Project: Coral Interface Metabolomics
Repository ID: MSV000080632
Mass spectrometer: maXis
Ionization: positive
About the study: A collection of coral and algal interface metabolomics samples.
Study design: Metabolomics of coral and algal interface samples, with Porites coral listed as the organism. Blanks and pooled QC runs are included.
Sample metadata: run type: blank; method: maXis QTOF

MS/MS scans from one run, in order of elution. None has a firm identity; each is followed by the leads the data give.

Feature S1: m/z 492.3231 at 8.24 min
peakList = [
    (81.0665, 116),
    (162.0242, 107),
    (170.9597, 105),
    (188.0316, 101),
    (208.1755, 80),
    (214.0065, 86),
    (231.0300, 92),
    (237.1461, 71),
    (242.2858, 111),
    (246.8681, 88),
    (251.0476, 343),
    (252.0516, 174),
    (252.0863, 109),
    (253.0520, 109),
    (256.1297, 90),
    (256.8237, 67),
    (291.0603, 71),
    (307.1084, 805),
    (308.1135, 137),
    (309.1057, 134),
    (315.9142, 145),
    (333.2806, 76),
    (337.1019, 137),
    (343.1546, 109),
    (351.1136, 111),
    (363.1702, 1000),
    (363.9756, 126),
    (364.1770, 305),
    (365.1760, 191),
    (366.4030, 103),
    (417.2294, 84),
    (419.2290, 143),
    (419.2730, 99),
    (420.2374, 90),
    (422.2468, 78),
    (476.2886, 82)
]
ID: Ion formula probably C28H47NO4P+.

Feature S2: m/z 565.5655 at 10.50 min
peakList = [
    (80.9484, 89),
    (105.0075, 66),
    (162.0495, 74),
    (191.1052, 110),
    (197.0675, 62),
    (198.8575, 61),
    (210.1015, 101),
    (221.1845, 69),
    (233.0224, 94),
    (252.7433, 66),
    (253.9171, 102),
    (263.2538, 70),
    (265.0211, 66),
    (281.2975, 119),
    (281.3443, 78),
    (282.0758, 83),
    (282.2791, 1000, "C18H36NO+"),
    (283.2790, 212),
    (283.3258, 61),
    (284.8167, 93),
    (285.3303, 61),
    (299.3044, 380, "C18H39N2O+"),
    (300.3111, 118),
    (309.3274, 292, "C20H41N2+"),
    (310.3096, 881, "C20H40NO+"),
    (310.6897, 66),
    (311.3150, 310),
    (312.3130, 90),
    (327.3371, 230, "C20H43N2O+"),
    (328.3443, 65),
    (329.1636, 69),
    (351.1620, 70),
    (424.4022, 61),
    (430.1712, 61),
    (441.2915, 82),
    (562.3994, 62)
]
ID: Ion formula probably C36H73N2O2+. Estimated probability 0.83.
Chance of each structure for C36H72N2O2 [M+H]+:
- N-[2-(hexadecanoylamino)ethyl]octadecanamide, CCCCCCCCCCCCCCCCCC(=O)NCCNC(=O)CCCCCCCCCCCCCCC (0.38)
- N-[4-(hexadecanoylamino)butyl]hexadecanamide, CCCCCCCCCCCCCCCC(=O)NCCCCNC(=O)CCCCCCCCCCCCCCC (0.14)
- not listed (0.48)

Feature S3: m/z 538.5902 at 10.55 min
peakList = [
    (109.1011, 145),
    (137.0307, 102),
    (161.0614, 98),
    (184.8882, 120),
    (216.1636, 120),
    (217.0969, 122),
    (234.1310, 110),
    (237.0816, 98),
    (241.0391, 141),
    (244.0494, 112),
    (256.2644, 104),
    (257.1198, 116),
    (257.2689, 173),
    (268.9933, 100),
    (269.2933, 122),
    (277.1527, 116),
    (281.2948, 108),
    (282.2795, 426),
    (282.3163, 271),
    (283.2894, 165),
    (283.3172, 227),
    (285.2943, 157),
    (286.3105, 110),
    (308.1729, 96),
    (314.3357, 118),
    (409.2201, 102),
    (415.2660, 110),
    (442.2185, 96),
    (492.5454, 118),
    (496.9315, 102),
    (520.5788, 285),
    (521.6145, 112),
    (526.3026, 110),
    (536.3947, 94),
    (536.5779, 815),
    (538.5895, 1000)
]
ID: Tentative formulas, best first: C36H76NO+ (score 0.74, explains 39%). If right, neutral C36H75NO, [M+H]+. If C36H76NO+: assigned ions: 520.5788 C36H74N+, 286.3105 C18H40NO+, 282.3163 C19H40N+, 256.2644 C16H34NO+, 109.1011 C8H13+. Neutral losses: H2O to 520.5788.

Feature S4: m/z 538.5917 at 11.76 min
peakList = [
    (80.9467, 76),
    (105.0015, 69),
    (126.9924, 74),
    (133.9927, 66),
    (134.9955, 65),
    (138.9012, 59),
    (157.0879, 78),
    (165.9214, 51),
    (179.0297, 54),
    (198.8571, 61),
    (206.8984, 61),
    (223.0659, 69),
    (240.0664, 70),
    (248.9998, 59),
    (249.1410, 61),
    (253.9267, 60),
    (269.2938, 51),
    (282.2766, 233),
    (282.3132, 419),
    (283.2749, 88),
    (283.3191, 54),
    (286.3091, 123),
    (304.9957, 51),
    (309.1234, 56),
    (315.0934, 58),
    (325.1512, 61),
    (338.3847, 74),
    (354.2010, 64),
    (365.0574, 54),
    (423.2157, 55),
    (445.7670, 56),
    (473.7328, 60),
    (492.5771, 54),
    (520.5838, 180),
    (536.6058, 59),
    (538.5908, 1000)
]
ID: Ion formula probably C36H76NO+.
